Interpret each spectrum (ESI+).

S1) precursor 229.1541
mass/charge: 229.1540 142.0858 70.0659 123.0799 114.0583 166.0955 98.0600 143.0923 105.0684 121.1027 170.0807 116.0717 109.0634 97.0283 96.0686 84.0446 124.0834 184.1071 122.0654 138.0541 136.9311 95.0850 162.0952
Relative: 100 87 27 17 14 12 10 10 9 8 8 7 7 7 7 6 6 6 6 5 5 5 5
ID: [M]+ of C11H21N2O3; best candidate, uncertain: Tmap, CC(C(=O)N1CCCC1C(=O)[O-])[N+](C)(C)C. A better scan would help confirm this. It comes off at 16 s.
Structure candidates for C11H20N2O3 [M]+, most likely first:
- Tmap, CC(C(=O)N1CCCC1C(=O)[O-])[N+](C)(C)C: 0.63
- other: 0.37

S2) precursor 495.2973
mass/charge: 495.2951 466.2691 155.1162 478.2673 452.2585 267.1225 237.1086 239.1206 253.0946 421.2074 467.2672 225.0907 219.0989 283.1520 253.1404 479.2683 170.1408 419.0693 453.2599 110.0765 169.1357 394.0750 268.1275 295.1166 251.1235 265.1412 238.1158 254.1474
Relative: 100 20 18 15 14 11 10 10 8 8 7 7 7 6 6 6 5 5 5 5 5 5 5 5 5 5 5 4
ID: Mass differences fit NH3 to 478.2673, C2H4 to 467.2672. Likely formula C28H38N4O4 ([M+H]+, ion C28H39N4O4+). A better scan would help confirm this. It comes off at 200 s.
Structure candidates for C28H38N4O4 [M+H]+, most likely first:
- O=C1CC2NCCCNCCCCN(CCCN1)C(=O)CCc1ccc(O)c(c1)Oc1ccc2cc1 (in silico): 0.11
- O=C1CC2NCCCNCCCCN(CCCN1)C(=O)C(Cc1ccc(O)cc1)c1cc2ccc1O (in silico): 0.03
- other: 0.86

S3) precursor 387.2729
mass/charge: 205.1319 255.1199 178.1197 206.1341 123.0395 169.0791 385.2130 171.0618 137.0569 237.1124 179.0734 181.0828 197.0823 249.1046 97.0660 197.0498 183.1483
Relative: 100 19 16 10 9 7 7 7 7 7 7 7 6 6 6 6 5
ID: Best ion formula, uncertain: C20H36N4NaO2+. It comes off at 244 s.

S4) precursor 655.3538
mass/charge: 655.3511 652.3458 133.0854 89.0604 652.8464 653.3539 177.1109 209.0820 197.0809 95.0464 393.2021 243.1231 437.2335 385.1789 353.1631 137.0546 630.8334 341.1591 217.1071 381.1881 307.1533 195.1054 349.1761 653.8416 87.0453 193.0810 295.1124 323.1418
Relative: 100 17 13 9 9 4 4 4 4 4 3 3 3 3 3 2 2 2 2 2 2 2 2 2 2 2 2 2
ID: By mass alone: 89.0604 C4H9O2+, 87.0453 C4H7O2+. No confident formula. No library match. It comes off at 265 s.

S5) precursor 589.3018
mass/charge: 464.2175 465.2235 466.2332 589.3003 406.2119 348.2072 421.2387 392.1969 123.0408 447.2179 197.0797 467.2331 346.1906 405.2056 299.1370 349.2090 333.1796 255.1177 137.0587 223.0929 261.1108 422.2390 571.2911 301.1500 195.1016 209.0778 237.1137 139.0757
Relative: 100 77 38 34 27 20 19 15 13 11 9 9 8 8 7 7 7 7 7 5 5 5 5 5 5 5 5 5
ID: Likely formula C33H40N4O6 ([M+H]+, ion C33H41N4O6+). Likely class: Tetrapyrroles and derivatives. It comes off at 307 s.
Structure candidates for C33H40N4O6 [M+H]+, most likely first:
- CC=C1C(=CC2=NC(=Cc3[nH]c(CC4NC(=O)C(CC)=C4C)c(C)c3CCC(=O)O)C(CCC(=O)O)=C2C)NC(=O)C1C (in silico): 0.13
- other: 0.87

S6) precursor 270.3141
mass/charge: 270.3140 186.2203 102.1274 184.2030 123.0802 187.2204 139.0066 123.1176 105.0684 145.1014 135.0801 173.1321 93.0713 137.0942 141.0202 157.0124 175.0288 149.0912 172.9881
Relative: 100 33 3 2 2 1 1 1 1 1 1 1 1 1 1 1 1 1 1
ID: Composition C18H40N+; not identified further. Likely class: Organonitrogen compounds. A better scan would help confirm this. It comes off at 399 s.

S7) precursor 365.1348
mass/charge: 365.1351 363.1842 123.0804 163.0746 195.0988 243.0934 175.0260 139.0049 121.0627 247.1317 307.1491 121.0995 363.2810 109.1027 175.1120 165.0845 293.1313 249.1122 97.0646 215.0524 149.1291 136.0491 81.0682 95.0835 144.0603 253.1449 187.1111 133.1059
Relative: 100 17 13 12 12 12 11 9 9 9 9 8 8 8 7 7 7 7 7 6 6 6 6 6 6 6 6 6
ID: Best ion formula, uncertain: C20H22NaO5+. A better scan would help confirm this. It comes off at 429 s.

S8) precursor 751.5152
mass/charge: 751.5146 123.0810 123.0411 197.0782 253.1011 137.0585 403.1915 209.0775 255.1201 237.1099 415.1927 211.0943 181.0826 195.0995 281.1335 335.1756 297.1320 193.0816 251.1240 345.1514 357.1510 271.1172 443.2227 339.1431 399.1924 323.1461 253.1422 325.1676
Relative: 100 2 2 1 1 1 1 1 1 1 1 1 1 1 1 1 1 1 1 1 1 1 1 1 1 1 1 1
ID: Best ion formula, uncertain: C37H76NaO13+. This ion alone may not settle the call. It comes off at 458 s.

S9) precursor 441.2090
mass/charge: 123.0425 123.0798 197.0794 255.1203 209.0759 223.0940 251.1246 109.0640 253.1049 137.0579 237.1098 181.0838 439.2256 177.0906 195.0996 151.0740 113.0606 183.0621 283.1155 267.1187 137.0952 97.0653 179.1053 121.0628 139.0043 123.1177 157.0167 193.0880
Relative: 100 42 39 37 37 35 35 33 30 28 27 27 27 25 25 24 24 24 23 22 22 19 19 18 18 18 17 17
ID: By mass alone: 123.1177 C9H15+. No confident formula. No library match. It comes off at 475 s.

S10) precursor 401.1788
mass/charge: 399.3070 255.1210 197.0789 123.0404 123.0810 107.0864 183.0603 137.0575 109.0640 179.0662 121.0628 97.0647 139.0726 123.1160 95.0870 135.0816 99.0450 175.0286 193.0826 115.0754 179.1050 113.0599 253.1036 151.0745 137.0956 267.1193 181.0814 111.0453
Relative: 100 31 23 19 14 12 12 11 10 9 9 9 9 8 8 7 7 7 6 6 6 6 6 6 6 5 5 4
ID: By mass alone: 107.0864 C8H11+, 95.0870 C7H11+. No confident formula. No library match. It comes off at 477 s.

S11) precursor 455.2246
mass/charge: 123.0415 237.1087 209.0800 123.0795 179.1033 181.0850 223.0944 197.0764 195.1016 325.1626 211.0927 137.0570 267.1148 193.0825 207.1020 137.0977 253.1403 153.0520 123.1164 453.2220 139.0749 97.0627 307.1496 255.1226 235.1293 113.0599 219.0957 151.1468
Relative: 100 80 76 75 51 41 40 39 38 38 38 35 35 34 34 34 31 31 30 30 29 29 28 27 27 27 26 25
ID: Likely formula C21H36O9 ([M+Na]+, ion C21H36NaO9+). A better scan would help confirm this. It comes off at 481 s.

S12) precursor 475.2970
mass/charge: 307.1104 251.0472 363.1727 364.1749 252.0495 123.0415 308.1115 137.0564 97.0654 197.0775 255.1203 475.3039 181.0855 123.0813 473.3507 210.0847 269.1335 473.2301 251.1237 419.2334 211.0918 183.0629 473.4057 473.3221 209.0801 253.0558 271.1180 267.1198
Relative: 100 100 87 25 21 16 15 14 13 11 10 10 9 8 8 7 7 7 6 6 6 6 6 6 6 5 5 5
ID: Likely formula C28H43O4P ([M+H]+, ion C28H44O4P+). It comes off at 503 s.
Structure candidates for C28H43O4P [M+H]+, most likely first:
- bis(2,4-ditert-butylphenyl) hydrogen phosphate, CC(C)(C)c1ccc(OP(=O)(O)Oc2ccc(C(C)(C)C)cc2C(C)(C)C)c(C(C)(C)C)c1: 0.44
- bis(2,6-ditert-butylphenyl) hydrogen phosphate, CC(C)(C)c1cccc(C(C)(C)C)c1OP(=O)(O)Oc1c(C(C)(C)C)cccc1C(C)(C)C: 0.07
- bis(4-tert-butylphenyl) 2-ethylhexyl phosphate, CCCCC(CC)COP(=O)(Oc1ccc(C(C)(C)C)cc1)Oc1ccc(C(C)(C)C)cc1: 0.04
- CC(C)(C)CC(C)(C)c1ccc(OP(=O)(O)Oc2ccc(C(C)(C)CC(C)(C)C)cc2)cc1: 0.03
- other: 0.42

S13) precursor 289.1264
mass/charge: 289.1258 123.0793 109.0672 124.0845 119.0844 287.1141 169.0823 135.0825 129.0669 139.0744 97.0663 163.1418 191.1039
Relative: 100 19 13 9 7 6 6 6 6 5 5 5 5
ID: [M+Na]+ of C12H18N4O3; best candidate, uncertain: 8-Methoxymethyl-3-isobutyl-1-methylxanthine, COCc1nc2c(=O)n(C)c(=O)n(CC(C)C)c2[nH]1. It comes off at 503 s.

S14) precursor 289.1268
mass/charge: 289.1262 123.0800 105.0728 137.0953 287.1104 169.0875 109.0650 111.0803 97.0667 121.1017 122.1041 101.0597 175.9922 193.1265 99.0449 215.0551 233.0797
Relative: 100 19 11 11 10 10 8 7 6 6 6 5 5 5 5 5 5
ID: Mass differences fit C6H12O6 to 109.0650. No confident formula. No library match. It comes off at 538 s.

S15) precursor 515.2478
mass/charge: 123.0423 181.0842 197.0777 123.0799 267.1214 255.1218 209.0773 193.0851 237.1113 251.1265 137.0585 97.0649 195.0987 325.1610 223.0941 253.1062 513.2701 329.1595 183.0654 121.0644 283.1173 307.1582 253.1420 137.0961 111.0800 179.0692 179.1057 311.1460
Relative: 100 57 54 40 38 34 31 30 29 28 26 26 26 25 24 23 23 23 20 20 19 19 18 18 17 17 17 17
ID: No confident formula. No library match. It comes off at 546 s.

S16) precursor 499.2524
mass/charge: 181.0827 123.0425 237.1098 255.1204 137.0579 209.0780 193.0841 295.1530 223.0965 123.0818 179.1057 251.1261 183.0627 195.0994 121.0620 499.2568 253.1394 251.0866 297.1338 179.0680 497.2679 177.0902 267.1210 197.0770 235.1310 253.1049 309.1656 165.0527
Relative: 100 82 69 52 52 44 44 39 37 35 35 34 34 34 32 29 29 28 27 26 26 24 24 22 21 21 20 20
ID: Ranked ion formulas (unconfirmed): C23H40NaO10+ (96% of fragment height). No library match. It comes off at 567 s.

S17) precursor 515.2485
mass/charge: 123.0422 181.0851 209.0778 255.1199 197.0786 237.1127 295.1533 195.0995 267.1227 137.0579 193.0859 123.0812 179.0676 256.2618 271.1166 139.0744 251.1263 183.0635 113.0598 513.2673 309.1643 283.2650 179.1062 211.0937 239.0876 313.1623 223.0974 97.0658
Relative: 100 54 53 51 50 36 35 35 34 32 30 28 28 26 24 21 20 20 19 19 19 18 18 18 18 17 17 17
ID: No confident formula. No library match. It comes off at 578 s.

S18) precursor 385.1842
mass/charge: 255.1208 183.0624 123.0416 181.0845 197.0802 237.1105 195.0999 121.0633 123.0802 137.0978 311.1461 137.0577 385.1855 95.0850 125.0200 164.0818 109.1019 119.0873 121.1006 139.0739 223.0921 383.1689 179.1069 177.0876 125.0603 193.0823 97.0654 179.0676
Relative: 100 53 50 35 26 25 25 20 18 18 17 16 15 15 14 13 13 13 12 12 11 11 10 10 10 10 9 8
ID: By mass alone: 109.1019 C8H13+. Ranked ion formulas (unconfirmed): C17H30NaO8+ (92% of fragment height). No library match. It comes off at 588 s.

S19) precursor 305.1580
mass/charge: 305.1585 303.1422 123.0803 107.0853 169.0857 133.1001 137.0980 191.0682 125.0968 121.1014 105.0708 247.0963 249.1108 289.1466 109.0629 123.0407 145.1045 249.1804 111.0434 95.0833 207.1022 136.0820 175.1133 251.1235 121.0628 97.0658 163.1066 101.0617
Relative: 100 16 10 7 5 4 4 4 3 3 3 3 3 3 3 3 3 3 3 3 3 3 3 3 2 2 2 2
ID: Mass differences fit C6H12O6 to 125.0968. No confident formula. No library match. It comes off at 596 s.

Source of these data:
Source: Homo sapiens
Mass spectrometer: maXis
Preparation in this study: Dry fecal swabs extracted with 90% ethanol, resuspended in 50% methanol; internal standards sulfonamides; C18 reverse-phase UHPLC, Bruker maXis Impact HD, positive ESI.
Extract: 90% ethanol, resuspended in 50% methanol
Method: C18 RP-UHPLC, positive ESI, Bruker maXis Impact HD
Material: feces (swab extract)
Study: feeding study
